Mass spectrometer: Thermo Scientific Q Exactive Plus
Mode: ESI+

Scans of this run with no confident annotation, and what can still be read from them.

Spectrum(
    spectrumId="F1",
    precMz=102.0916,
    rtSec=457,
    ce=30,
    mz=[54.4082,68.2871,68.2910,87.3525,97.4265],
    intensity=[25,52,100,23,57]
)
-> Best ion formula, uncertain: C5H12NO+. Another ion of the same compound would help confirm this. Some main peaks are unassigned, so the spectrum may be mixed. The spectrum may be mixed.

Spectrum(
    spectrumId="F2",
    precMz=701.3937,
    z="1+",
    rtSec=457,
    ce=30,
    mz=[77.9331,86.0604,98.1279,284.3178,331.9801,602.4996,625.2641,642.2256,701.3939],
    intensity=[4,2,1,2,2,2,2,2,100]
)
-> Composition C30H62NaO16+; not identified further. Another ion of the same compound would help confirm this.

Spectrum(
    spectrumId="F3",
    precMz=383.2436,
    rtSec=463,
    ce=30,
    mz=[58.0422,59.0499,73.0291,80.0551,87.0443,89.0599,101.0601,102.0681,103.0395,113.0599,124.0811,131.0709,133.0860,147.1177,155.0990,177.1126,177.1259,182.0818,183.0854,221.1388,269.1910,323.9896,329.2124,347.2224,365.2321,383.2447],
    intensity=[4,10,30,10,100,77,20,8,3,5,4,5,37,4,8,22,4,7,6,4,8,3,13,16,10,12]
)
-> Best ion formula, uncertain: C21H35O6+. Class: Steroids and steroid derivatives. The spectrum may be mixed.
Peaks:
383.2447: C21H35O6+ precursor
365.2321: C21H33O5+ (loss of H2O)
347.2224: C21H31O4+ (loss of 2 H2O)
329.2124: C21H29O3+ (loss of 3 H2O)
269.1910: C19H25O+
147.1177: C11H15+
131.0709: C6H11O3+
113.0599: C6H9O2+
101.0601: C5H9O2+
87.0443: C4H7O2+
73.0291: C3H5O2+
59.0499: C3H7O+

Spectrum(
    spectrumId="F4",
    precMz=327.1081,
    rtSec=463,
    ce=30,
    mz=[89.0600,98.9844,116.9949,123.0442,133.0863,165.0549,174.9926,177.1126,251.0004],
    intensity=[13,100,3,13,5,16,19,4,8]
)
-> Small ions: 123.0442 C7H7O2+, 89.0600 C4H9O2+. Formula: undetermined. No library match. The spectrum may be mixed.

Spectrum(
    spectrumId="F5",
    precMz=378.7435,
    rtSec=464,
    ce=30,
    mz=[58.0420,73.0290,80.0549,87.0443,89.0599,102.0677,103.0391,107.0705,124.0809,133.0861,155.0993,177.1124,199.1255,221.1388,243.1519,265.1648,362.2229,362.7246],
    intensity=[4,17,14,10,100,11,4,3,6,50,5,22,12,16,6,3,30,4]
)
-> Small ions: 89.0599 C4H9O2+, 87.0443 C4H7O2+, 73.0290 C3H5O2+. Often a marker: 89.0599 (polyethylene glycol unit); isomers are possible. Formula: undetermined. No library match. The spectrum may be mixed.

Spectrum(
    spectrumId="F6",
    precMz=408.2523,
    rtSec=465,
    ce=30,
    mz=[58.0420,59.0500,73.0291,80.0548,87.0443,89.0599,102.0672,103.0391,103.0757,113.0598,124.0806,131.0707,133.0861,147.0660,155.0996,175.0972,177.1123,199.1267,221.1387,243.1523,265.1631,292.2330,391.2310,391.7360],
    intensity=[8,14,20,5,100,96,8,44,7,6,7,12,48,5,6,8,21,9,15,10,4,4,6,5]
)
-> Small ions: 131.0707 C6H11O3+, 113.0598 C6H9O2+, 103.0757 C5H11O2+, 103.0391 C4H7O3+, 89.0599 C4H9O2+, 87.0443 C4H7O2+, 73.0291 C3H5O2+. Often a marker: 89.0599 (polyethylene glycol unit); isomers are possible. Candidate ion formulas, none certain: C19H39NO6P+ 0.09. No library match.

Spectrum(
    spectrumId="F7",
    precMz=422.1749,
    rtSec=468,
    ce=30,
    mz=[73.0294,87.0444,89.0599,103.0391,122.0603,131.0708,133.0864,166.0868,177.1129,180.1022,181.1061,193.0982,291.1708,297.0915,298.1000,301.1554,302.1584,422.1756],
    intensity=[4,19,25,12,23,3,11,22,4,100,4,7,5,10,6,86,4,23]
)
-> Candidate ion formulas, none certain: C20H28N3O5S+ 0.65. The first would be C20H27N3O5S as [M+H]+. Under C20H28N3O5S+: assigned ions: 301.1554 C17H21N2O3+, 297.0915 C13H17N2O4S+, 291.1708 C16H23N2O3+, 193.0982 C10H13N2O2+, 180.1022 C10H14NO2+, 166.0868 C9H12NO2+, 122.0603 C7H8NO+, 103.0391 C4H7O3+, 87.0444 C4H7O2+. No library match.

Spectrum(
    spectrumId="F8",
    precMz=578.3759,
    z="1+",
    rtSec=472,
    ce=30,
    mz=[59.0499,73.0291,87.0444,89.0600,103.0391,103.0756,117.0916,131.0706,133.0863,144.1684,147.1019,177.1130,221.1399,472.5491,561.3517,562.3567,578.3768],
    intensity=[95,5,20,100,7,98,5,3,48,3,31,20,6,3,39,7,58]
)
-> Likely COCCOCCOCCOCCOCCOCCOCCOCCOCCOCCOCCOCCO (C25H52O13, [M+NH4]+). Class: Organooxygen compounds.
Ranked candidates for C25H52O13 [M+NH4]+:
COCCOCCOCCOCCOCCOCCOCCOCCOCCOCCOCCOCCO, p=72%
something else, p=28%
Peaks:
578.3768: C25H56NO13+ precursor
177.1130: C8H17O4+
147.1019: C7H15O3+ (*CCOCCOCCOC)
117.0916: C6H13O2+
103.0756: C5H11O2+ (*CCOCCOC)
103.0391: C4H7O3+
89.0600: C4H9O2+
87.0444: C4H7O2+
73.0291: C3H5O2+
59.0499: C3H7O+

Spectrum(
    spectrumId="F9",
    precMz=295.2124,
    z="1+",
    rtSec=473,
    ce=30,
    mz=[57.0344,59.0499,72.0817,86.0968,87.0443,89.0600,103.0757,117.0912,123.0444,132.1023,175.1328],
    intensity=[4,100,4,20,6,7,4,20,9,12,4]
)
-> Candidate ion formulas, none certain: C15H27N4O2+ 0.67. The first would be C15H26N4O2 as [M+H]+. Under C15H27N4O2+: fragments: 132.1023 C6H14NO2+, 123.0444 C7H7O2+, 117.0912 C6H13O2+, 87.0443 C4H7O2+, 86.0968 C5H12N+, 59.0499 C3H7O+, 57.0344 C3H5O+. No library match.

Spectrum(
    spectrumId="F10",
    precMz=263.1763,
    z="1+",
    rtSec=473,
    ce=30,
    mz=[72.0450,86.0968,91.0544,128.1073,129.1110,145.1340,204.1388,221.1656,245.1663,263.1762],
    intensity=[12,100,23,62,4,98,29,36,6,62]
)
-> Likely N1-acetyl-N7-phenylacetyl cadaverine, CC(=O)NCCCCCNC(=O)Cc1ccccc1 (C15H22N2O2, [M+H]+). Class: Benzene and substituted derivatives.
Ranked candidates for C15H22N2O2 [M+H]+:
N1-acetyl-N7-phenylacetyl cadaverine, CC(=O)NCCCCCNC(=O)Cc1ccccc1, p=75%
something else, p=25%
Peaks:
263.1762: C15H23N2O2+ precursor
221.1656: C13H21N2O+ (loss of C2H2O)
204.1388: C13H18NO+ (*CCCCCNC(=O)Cc1ccccc1)
145.1340: C7H17N2O+ (*NCCCCCNC(C)=O)
128.1073: C7H14NO+ (*CCCCCNC(C)=O)
91.0544: C7H7+ benzyl/tropylium
86.0968: C5H12N+
72.0450: C3H6NO+

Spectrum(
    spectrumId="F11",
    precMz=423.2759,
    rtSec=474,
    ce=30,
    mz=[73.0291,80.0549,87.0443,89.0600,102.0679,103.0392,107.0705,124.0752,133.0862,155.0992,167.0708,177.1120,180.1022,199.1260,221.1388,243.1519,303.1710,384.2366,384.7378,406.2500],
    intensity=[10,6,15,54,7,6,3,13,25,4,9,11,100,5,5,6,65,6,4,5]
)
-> Small ions: 103.0392 C4H7O3+, 89.0600 C4H9O2+, 87.0443 C4H7O2+, 73.0291 C3H5O2+. Often a marker: 89.0600 (polyethylene glycol unit); isomers are possible. Formula: undetermined. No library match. The spectrum may be mixed.

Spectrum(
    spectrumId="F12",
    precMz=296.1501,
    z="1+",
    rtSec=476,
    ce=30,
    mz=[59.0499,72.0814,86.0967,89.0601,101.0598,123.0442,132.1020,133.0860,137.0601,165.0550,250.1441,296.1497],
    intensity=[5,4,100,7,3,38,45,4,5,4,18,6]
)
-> [M+H]+ of C15H21NO5; a weak lead is CCC(C)C(NC(=O)CCc1ccc(O)c(O)c1)C(=O)O or something close to it. Class: Carboxylic acids and derivatives.
Ranked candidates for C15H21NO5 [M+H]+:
CCC(C)C(NC(=O)CCc1ccc(O)c(O)c1)C(=O)O, p=40%
CC(C)CC(NC(=O)CCc1ccc(O)c(O)c1)C(=O)O, p=4%
something else, p=56%
Peaks:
296.1497: C15H22NO5+ precursor
250.1441: C14H20NO3+ (loss of CH2O2)
165.0550: C9H9O3+
137.0601: C8H9O2+
132.1020: C6H14NO2+
123.0442: C7H7O2+
89.0601: C4H9O2+
86.0967: C5H12N+
72.0814: C4H10N+
59.0499: C3H7O+

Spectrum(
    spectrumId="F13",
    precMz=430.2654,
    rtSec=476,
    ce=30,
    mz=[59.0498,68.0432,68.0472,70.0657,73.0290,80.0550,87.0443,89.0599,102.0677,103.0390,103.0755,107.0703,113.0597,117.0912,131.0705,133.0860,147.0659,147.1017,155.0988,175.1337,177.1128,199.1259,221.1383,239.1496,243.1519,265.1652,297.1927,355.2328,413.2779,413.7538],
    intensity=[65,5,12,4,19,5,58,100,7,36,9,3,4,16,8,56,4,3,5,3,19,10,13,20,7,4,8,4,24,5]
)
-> Likely formula C18H36O10 ([M+NH4]+, ion C18H40NO10+). This scan alone may not settle the call. The spectrum may be mixed.
Ranked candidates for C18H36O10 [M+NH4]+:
COC(=O)CCOCCOCCOCCOCCOCCOCCOCCO, p=10%
O=CCOCCOCCOCCOCCOCCOCCOCCOCCO (in silico), p=4%
something else, p=86%
Peaks:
239.1496: C10H23O6+
221.1383: C10H21O5+
177.1128: C8H17O4+
147.0659: C6H11O4+
131.0705: C6H11O3+
117.0912: C6H13O2+
113.0597: C6H9O2+
103.0755: C5H11O2+
103.0390: C4H7O3+
89.0599: C4H9O2+
87.0443: C4H7O2+
73.0290: C3H5O2+
59.0498: C3H7O+

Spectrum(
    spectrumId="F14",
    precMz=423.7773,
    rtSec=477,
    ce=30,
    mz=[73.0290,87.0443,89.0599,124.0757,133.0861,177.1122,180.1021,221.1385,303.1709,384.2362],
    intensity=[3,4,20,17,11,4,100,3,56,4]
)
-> Small ions: 124.0757 C7H10NO+, 89.0599 C4H9O2+. Often a marker: 89.0599 (polyethylene glycol unit); isomers are possible. Formula: undetermined. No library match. The spectrum may be mixed.

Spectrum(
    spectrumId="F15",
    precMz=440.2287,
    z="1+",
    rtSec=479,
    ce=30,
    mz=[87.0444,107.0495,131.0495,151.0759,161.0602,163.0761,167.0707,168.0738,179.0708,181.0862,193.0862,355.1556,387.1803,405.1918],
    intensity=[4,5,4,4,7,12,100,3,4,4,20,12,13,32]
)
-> [M+NH4]+ of C22H30O8; best candidate, uncertain: 5,5'-Dimethoxysecoisolariciresinol, COc1cc(CC(CO)C(CO)Cc2cc(OC)c(O)c(OC)c2)cc(OC)c1O. Class: Dibenzylbutane lignans.
Ranked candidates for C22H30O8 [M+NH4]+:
5,5'-Dimethoxysecoisolariciresinol, COc1cc(CC(CO)C(CO)Cc2cc(OC)c(O)c(OC)c2)cc(OC)c1O, p=52%
something else, p=48%
Peaks:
405.1918: C22H29O7+ (loss of H2O + NH3)
387.1803: C22H27O6+ (loss of 2 H2O + NH3)
355.1556: C21H23O5+ (loss of CH11NO3)
193.0862: C11H13O3+
167.0707: C9H11O3+
163.0761: C10H11O2+
161.0602: C10H9O2+
131.0495: C9H7O+
107.0495: C7H7O+

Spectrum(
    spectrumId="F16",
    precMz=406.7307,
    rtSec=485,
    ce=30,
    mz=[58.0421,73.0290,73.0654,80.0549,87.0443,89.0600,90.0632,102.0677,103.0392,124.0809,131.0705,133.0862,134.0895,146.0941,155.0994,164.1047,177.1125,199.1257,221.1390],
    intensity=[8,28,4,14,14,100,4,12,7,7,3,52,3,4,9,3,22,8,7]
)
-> Small ions: 103.0392 C4H7O3+, 89.0600 C4H9O2+, 87.0443 C4H7O2+, 73.0290 C3H5O2+. Often a marker: 89.0600 (polyethylene glycol unit); isomers are possible. Formula: undetermined. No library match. The spectrum may be mixed.
